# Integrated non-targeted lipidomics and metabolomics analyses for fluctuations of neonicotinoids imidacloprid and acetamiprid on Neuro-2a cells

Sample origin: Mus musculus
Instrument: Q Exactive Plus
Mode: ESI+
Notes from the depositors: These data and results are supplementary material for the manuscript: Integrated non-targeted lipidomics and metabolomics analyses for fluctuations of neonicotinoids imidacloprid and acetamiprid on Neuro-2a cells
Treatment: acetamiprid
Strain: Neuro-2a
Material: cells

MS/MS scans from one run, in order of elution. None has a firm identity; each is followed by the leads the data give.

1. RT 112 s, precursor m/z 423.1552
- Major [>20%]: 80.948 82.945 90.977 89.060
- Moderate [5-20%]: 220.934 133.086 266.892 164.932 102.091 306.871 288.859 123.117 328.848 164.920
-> Fragments with one fitting formula: 133.086 C6H13O3+, 102.091 C5H12NO+, 89.060 C4H9O2+. No formula scored well. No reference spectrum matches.

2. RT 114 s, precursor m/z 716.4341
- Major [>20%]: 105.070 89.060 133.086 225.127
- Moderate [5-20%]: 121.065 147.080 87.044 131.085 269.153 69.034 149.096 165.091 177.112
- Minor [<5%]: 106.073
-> Ion formula probably C40H62NO10+. Confidence 0.57.
Annotated peaks: 269.153: C18H21O2+ | 225.127: C16H17O+ | 165.091: C10H13O2+ | 149.096: C10H13O+ | 147.080: C10H11O+ | 131.085: C10H11+ | 121.065: C8H9O+ | 105.070: C8H9+ | 87.044: C4H7O2+ | 69.034: C4H5O+

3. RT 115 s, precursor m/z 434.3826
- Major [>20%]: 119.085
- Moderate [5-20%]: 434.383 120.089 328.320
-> Ranked ion formulas (unconfirmed): C24H52NO5+ (69% of fragment height). Assuming C24H52NO5+: fragment formulas: 328.320 C20H42NO2+, 119.085 C9H11+. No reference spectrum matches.

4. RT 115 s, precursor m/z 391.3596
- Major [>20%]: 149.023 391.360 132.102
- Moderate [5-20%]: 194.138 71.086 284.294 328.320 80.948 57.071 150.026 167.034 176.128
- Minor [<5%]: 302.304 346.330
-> Ion formula probably C22H48NO4+. What was isolated is the M+1 isotope of that ion.

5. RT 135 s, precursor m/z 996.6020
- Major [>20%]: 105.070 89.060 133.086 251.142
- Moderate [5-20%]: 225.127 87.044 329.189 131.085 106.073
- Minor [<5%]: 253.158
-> Fragments with one fitting formula: 133.086 C6H13O3+, 131.085 C10H11+, 105.070 C8H9+, 89.060 C4H9O2+, 87.044 C4H7O2+. No formula scored well. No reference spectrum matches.

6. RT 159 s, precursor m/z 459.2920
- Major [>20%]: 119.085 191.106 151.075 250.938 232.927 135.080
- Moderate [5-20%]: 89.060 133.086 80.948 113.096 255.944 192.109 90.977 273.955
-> Fragments with one fitting formula: 135.080 C9H11O+, 133.086 C6H13O3+, 119.085 C9H11+, 113.096 C7H13O+, 89.060 C4H9O2+. No formula scored well. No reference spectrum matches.

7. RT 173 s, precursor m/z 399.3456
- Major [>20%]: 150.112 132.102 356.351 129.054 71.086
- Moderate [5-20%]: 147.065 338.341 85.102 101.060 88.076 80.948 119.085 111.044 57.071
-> Composition C24H47O4+; not identified further. A better scan would help confirm this. Some main peaks are unassigned, so the spectrum may be mixed.

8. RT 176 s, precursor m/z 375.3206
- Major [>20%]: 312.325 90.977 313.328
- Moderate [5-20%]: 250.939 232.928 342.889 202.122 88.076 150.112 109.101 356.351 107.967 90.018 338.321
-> Fragments with one fitting formula: 150.112 C6H16NO3+, 109.101 C8H13+, 88.076 C4H10NO+. No formula scored well. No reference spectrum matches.

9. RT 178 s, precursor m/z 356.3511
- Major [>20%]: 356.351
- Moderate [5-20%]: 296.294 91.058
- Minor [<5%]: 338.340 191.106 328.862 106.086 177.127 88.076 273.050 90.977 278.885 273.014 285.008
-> Ion formula probably C22H46NO2+.

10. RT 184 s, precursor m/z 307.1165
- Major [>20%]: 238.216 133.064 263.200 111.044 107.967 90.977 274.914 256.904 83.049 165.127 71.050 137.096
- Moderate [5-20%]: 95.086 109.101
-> Ion formula probably C16H19O6+. Some main peaks are unassigned, so the spectrum may be mixed.

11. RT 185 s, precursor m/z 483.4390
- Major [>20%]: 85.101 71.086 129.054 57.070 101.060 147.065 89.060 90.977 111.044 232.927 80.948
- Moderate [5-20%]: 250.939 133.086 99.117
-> Likely formula C30H58O4 ([M+H]+, ion C30H59O4+). Confidence 0.79.
Annotated peaks: 147.065: C6H11O4+ | 129.054: C6H9O3+ | 111.044: C6H7O2+ | 101.060: C5H9O2+ | 99.117: C7H15+ | 85.101: C6H13+ | 71.086: C5H11+ | 57.070: C4H9+
Structure candidates for C30H58O4 [M+H]+, most likely first: bis(10-methylundecyl) hexanedioate, CC(C)CCCCCCCCCOC(=O)CCCCC(=O)OCCCCCCCCCC(C)C 0.18 | didodecyl hexanedioate, CCCCCCCCCCCCOC(=O)CCCCC(=O)OCCCCCCCCCCCC 0.11 | other 0.71

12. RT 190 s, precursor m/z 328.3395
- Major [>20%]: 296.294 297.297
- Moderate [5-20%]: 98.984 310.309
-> Likely formula C20H42N2O ([M+H]+, ion C20H43N2O+). What was isolated is the M+1 isotope of that ion. Confidence 0.88.

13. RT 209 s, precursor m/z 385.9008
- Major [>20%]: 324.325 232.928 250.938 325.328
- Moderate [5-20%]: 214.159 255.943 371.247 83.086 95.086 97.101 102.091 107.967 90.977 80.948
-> Reads as inorganic or metal-containing ion. Confidence 0.80.

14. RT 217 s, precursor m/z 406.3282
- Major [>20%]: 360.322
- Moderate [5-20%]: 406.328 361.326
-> Ion formula probably C23H45NNaO3+. Another ion of the same compound would help confirm this. Confidence 0.90.
Annotated peaks: 406.328: C23H45NNaO3+ precursor | 360.322: C22H43NNaO+

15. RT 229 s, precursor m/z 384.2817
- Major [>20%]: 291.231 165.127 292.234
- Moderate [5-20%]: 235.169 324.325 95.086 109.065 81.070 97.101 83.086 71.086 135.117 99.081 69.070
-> Fragments with one fitting formula: 165.127 C11H17O+, 135.117 C10H15+, 109.065 C7H9O+, 99.081 C6H11O+, 97.101 C7H13+, 95.086 C7H11+, 83.086 C6H11+, 81.070 C6H9+, 71.086 C5H11+, 69.070 C5H9+. No formula scored well. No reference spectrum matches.

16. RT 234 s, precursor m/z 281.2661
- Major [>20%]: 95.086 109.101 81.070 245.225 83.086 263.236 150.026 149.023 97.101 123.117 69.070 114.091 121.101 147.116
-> Fragments with one fitting formula: 81.070 C6H9+, 69.070 C5H9+. No formula scored well. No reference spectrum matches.

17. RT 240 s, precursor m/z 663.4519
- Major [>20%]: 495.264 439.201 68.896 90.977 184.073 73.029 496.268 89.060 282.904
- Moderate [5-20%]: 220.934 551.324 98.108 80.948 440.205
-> Likely formula C42H63O4P ([M+H]+, ion C42H64O4P+).

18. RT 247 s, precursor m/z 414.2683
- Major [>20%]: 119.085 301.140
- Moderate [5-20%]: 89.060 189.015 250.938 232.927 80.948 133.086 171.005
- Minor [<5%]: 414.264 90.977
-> Ion formula probably C18H40NO9+. Another ion of the same compound would help confirm this. Confidence 0.74.
Annotated peaks: 133.086: C6H13O3+ | 119.085: C9H11+ | 89.060: C4H9O2+

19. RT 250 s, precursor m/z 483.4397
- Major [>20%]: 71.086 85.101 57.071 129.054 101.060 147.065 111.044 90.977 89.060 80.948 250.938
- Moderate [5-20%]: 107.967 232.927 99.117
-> Likely formula C30H58O4 ([M+H]+, ion C30H59O4+). Confidence 0.79.
Annotated peaks: 147.065: C6H11O4+ | 129.054: C6H9O3+ | 111.044: C6H7O2+ | 101.060: C5H9O2+ | 99.117: C7H15+ | 85.101: C6H13+ | 71.086: C5H11+ | 57.071: C4H9+
Structure candidates for C30H58O4 [M+H]+, most likely first: bis(10-methylundecyl) hexanedioate, CC(C)CCCCCCCCCOC(=O)CCCCC(=O)OCCCCCCCCCC(C)C 0.18 | didodecyl hexanedioate, CCCCCCCCCCCCOC(=O)CCCCC(=O)OCCCCCCCCCCCC 0.11 | other 0.71

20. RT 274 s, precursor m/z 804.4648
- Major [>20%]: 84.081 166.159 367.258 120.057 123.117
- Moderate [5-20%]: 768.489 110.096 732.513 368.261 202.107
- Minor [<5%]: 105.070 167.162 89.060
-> Fragments with one fitting formula: 166.159 C11H20N+, 110.096 C7H12N+, 84.081 C5H10N+. No formula scored well. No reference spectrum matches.

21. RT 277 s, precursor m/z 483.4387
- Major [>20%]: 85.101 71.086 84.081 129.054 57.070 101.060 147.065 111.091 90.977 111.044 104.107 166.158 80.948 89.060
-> Fragments with one fitting formula: 166.158 C11H20N+, 129.054 C6H9O3+, 111.091 C6H11N2+, 111.044 C6H7O2+, 104.107 C5H14NO+, 101.060 C5H9O2+, 89.060 C4H9O2+, 85.101 C6H13+, 84.081 C5H10N+, 71.086 C5H11+, 57.070 C4H9+. No formula scored well. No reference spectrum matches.

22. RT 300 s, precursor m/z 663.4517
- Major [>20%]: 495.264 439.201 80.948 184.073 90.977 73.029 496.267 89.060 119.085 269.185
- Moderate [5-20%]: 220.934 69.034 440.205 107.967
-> Fragments with one fitting formula: 119.085 C9H11+, 89.060 C4H9O2+, 73.029 C3H5O2+, 69.034 C4H5O+. No formula scored well. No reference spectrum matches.

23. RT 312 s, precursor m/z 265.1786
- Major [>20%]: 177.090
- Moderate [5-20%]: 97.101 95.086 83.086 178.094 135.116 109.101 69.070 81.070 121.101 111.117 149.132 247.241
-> Likely formula C16H24O3 ([M+H]+, ion C16H25O3+). Confidence 0.85.
Annotated peaks: 177.090: C11H13O2+ | 149.132: C11H17+ | 135.116: C10H15+ | 111.117: C8H15+ | 109.101: C8H13+ | 97.101: C7H13+ | 95.086: C7H11+ | 83.086: C6H11+ | 81.070: C6H9+ | 69.070: C5H9+

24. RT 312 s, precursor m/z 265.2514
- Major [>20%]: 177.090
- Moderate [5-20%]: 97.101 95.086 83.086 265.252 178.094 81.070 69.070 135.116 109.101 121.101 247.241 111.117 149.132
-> Composition C18H33O+; not identified further. Some main peaks are unassigned, so the spectrum may be mixed.

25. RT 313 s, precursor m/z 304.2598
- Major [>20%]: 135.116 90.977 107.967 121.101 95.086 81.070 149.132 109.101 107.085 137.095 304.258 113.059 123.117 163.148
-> Tentatively the lipid FA 18:1 amide (C18H35NO, [M+Na]+). Another ion of the same compound would help confirm this. Confidence 0.64.
Annotated peaks: 304.258: C18H35NNaO+ precursor | 163.148: C12H19+ | 149.132: C11H17+ | 137.095: C9H13O+ | 135.116: C10H15+ | 109.101: C8H13+ | 107.085: C8H11+ | 95.086: C7H11+ | 81.070: C6H9+

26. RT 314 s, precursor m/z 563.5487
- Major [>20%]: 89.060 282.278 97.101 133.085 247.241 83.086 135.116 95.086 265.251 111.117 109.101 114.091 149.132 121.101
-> Composition C36H71N2O2+; not identified further. A better scan would help confirm this. Confidence 0.95.
Annotated peaks: 282.278: C18H36NO+ | 247.241: C18H31+ | 149.132: C11H17+ | 135.116: C10H15+ | 114.091: C6H12NO+ | 111.117: C8H15+ | 109.101: C8H13+ | 97.101: C7H13+ | 95.086: C7H11+ | 83.086: C6H11+

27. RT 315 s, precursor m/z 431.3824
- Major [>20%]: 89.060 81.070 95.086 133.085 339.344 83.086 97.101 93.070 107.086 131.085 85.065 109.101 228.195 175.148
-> Fragments with one fitting formula: 131.085 C10H11+, 109.101 C8H13+, 107.086 C8H11+, 97.101 C7H13+, 95.086 C7H11+, 93.070 C7H9+, 89.060 C4H9O2+, 85.065 C5H9O+, 83.086 C6H11+, 81.070 C6H9+. No formula scored well. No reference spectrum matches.

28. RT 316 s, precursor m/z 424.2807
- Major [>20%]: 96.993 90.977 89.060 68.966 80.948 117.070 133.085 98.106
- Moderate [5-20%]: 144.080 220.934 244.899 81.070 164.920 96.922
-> Fragments with one fitting formula: 144.080 C10H10N+, 117.070 C9H9+, 89.060 C4H9O2+, 81.070 C6H9+. No formula scored well. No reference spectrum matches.

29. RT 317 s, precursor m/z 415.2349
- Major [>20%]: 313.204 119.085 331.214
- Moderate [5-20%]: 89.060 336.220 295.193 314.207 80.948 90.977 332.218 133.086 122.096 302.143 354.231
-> Fragments with one fitting formula: 133.086 C6H13O3+, 122.096 C8H12N+, 119.085 C9H11+, 89.060 C4H9O2+. No formula scored well. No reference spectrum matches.
